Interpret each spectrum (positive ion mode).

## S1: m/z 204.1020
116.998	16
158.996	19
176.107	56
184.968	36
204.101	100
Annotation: Tentative composition C12H14NO2+. RT = 91 s

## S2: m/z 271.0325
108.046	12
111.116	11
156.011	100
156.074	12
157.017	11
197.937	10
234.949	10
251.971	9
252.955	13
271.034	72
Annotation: Main product ions: 156.011 C6H6NO2S+, 108.046 C6H6NO+. [M+H]+ of C9H10N4O2S2, probably sulfamethizole, Cc1nnc(NS(=O)(=O)c2ccc(N)cc2)s1. RT = 151 s.
Ranked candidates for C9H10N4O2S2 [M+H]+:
sulfamethizole, Cc1nnc(NS(=O)(=O)c2ccc(N)cc2)s1 0.79
not listed 0.21

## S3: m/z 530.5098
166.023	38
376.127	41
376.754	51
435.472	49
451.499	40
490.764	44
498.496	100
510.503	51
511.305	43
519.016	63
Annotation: Precursor loses HF to 510.503. RT = 193 s

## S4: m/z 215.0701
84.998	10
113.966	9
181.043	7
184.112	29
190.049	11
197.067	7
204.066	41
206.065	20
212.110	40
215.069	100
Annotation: Probably not a sample metabolite as such: calcium adduct ion, CaC8H14N3Na+. RT = 299 s

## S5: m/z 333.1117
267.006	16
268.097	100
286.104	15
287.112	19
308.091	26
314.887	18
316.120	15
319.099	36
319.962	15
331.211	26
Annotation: Unknown. RT = 302 s

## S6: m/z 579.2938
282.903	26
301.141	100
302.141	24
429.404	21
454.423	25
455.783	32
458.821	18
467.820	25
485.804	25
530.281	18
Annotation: The ion is C32H44NaO8+. This ion alone may not settle the call. Some main peaks are unassigned, so the spectrum may be mixed. RT = 378 s

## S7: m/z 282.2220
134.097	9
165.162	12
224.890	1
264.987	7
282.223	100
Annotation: Fragment formulas: 165.162 C12H21+, 134.097 C9H12N+. [M+H]+ of C20H27N; best candidate, uncertain: DBDPA, CC(C)(C)c1ccc(Nc2ccc(C(C)(C)C)cc2)cc1. RT = 452 s.
Ranked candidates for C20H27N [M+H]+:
DBDPA, CC(C)(C)c1ccc(Nc2ccc(C(C)(C)C)cc2)cc1 0.58
not listed 0.42

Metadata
Instrument: maXis
Method: C18 reverse phase, ESI positive, maXis
Run type: pooled QC
Dataset: Shiseido skin samples
